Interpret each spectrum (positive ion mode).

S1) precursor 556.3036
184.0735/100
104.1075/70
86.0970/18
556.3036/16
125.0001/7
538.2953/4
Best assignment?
C28H47NO8P+; most likely C28H46NO8P as [M+H]+. No structure assigned. Likely class: Glycerophospholipids. Observed at 288 s.
Peak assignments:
556.3036 C28H47NO8P+ precursor
184.0735 C5H15NO4P+
125.0001 C2H6O4P+
104.1075 C5H14NO+
86.0970 C5H12N+

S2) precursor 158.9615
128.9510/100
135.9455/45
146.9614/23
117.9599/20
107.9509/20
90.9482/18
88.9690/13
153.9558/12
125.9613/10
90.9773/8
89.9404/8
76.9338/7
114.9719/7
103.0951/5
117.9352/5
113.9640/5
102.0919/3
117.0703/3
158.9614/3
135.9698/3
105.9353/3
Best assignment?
Reads as inorganic or metal-containing ion. Observed at 290 s.

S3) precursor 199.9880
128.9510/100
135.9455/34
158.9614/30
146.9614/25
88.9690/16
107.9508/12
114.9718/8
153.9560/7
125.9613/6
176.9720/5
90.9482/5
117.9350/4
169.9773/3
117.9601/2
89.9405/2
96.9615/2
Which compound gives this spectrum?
Reads as inorganic or metal-containing ion. Observed at 293 s.

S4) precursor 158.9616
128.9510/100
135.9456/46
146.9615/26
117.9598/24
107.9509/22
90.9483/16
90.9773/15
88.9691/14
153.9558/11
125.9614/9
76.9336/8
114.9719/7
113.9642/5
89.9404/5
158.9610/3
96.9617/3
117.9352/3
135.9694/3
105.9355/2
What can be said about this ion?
Reads as inorganic or metal-containing ion. Observed at 296 s.

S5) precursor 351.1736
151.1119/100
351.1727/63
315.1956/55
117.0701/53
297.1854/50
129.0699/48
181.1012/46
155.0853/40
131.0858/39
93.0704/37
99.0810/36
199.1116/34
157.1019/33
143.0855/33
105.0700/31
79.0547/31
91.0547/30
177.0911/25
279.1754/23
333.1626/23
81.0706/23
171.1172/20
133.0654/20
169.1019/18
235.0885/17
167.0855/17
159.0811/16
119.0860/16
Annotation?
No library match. Formula: undetermined. Small ions: 171.1172 C13H15+, 169.1019 C13H13+, 157.1019 C12H13+, 151.1119 C10H15O+, 143.0855 C11H11+, 131.0858 C10H11+, 129.0699 C10H9+, 119.0860 C9H11+, 117.0701 C9H9+, 105.0700 C8H9+, 99.0810 C6H11O+, 93.0704 C7H9+, 91.0547 C7H7+, 81.0706 C6H9+, 79.0547 C6H7+. Observed at 299 s.

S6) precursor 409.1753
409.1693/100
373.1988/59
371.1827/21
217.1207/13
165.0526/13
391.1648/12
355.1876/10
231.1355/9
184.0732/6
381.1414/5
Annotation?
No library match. Formula: undetermined. Losses from the precursor: H2O to 391.1648, HCl to 373.1988. Observed at 300 s.

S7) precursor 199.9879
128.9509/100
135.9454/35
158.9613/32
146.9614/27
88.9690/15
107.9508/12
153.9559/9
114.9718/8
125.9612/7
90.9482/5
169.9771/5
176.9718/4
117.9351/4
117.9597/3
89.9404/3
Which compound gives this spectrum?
Reads as inorganic or metal-containing ion. Observed at 303 s.

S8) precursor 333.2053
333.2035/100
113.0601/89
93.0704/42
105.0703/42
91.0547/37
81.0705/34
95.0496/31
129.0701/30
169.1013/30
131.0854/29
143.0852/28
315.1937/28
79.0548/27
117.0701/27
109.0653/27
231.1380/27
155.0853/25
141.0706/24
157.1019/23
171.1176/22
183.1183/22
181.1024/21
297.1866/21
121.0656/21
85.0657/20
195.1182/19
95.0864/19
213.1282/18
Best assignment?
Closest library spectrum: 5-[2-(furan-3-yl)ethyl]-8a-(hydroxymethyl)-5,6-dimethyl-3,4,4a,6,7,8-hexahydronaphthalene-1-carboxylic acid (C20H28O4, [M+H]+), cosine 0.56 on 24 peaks; too weak to name it. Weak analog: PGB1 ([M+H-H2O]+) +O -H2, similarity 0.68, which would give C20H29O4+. Ranked ion formulas (unconfirmed): C20H29O4+, score 0.81. Assuming C20H29O4+: peaks explained: 297.1866 C20H25O2+, 231.1380 C15H19O2+, 213.1282 C15H17O+, 183.1183 C14H15+, 181.1024 C14H13+, 171.1176 C13H15+, 169.1013 C13H13+, 157.1019 C12H13+, 155.0853 C12H11+, 143.0852 C11H11+, 141.0706 C11H9+, 131.0854 C10H11+, 129.0701 C10H9+, 121.0656 C8H9O+, 117.0701 C9H9+, 113.0601 C6H9O2+, 109.0653 C7H9O+, 105.0703 C8H9+, 95.0864 C7H11+, 95.0496 C6H7O+, 93.0704 C7H9+, 91.0547 C7H7+, 85.0657 C5H9O+, 81.0705 C6H9+, 79.0548 C6H7+. Observed at 303 s.

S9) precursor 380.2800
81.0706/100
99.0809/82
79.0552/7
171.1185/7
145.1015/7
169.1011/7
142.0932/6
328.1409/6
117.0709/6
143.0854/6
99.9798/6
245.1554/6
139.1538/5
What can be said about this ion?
Tentative composition C22H38NO4+. Observed at 308 s.
Peak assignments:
169.1011 C13H13+
145.1015 C11H13+
143.0854 C11H11+
117.0709 C9H9+
99.0809 C6H11O+
81.0706 C6H9+
79.0552 C6H7+

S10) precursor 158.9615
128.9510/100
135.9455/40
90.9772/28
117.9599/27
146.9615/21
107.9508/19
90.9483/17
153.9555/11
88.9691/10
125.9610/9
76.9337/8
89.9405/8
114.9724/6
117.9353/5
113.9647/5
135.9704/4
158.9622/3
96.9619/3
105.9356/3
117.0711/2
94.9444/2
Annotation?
Reads as inorganic or metal-containing ion. Observed at 319 s.

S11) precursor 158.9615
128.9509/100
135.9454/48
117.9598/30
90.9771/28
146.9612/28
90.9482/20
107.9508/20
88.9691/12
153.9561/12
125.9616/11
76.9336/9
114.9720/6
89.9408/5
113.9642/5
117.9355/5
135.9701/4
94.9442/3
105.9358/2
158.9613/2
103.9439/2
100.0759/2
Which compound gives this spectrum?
Reads as inorganic or metal-containing ion. Observed at 324 s.

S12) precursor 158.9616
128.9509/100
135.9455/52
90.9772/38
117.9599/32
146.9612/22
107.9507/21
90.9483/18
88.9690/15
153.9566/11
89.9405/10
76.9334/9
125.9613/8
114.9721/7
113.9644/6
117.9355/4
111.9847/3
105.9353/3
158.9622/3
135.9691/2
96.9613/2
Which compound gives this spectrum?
Reads as inorganic or metal-containing ion. Observed at 337 s.

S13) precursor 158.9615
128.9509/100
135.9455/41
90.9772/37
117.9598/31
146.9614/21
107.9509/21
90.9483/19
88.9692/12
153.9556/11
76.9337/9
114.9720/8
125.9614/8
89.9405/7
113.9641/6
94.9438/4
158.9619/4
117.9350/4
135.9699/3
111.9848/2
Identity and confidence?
Reads as inorganic or metal-containing ion. Observed at 343 s.

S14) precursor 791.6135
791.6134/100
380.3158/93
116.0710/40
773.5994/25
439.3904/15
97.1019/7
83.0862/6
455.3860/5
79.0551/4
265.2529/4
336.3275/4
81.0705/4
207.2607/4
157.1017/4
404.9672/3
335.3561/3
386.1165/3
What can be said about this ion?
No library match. Formula: undetermined. Small ions: 116.0710 C5H10NO2+, 97.1019 C7H13+, 83.0862 C6H11+. Observed at 346 s.

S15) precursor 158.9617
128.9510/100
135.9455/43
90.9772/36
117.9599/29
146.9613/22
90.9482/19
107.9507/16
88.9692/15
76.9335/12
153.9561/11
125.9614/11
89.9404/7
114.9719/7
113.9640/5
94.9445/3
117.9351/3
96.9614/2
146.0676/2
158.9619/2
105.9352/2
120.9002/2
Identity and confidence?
Reads as inorganic or metal-containing ion. Observed at 349 s.

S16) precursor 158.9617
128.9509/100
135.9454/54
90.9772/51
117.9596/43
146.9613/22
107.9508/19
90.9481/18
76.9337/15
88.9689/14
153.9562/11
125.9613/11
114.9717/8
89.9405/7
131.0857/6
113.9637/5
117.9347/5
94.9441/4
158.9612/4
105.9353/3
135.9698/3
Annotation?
Reads as inorganic or metal-containing ion. Observed at 369 s.

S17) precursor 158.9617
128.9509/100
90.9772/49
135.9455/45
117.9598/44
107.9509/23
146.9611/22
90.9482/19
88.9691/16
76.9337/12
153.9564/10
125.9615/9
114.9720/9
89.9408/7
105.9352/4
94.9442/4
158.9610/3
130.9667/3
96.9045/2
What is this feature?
Reads as inorganic or metal-containing ion. Observed at 374 s.

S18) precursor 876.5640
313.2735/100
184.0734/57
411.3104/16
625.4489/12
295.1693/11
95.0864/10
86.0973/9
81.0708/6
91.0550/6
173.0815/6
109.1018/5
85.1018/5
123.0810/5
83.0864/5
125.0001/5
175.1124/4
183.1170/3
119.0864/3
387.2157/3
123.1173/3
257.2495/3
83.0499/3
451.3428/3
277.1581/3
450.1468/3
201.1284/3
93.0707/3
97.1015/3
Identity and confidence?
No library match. Formula: undetermined. Small ions: 173.0815 C8H13O4+, 109.1018 C8H13+, 95.0864 C7H11+, 91.0550 C7H7+, 86.0973 C5H12N+, 81.0708 C6H9+. Observed at 376 s.

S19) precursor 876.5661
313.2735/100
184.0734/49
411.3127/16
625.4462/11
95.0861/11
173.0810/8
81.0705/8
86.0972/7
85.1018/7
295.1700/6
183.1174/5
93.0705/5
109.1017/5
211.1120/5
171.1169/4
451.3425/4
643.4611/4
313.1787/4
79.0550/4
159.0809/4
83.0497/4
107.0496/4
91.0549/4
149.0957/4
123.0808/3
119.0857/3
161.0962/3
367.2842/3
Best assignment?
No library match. Formula: undetermined. Small ions: 109.1017 C8H13+, 95.0861 C7H11+, 93.0705 C7H9+, 86.0972 C5H12N+, 85.1018 C6H13+, 81.0705 C6H9+. Observed at 377 s.

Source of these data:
Organism or sample type: Stachytarpheta cayennensis
MS platform: Q Exactive
Method: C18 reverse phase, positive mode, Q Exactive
Extract: methanol-water (4:1)
Latitude and longitude as deposited: 21.64 N, 158.07 W
Material: plant
Study: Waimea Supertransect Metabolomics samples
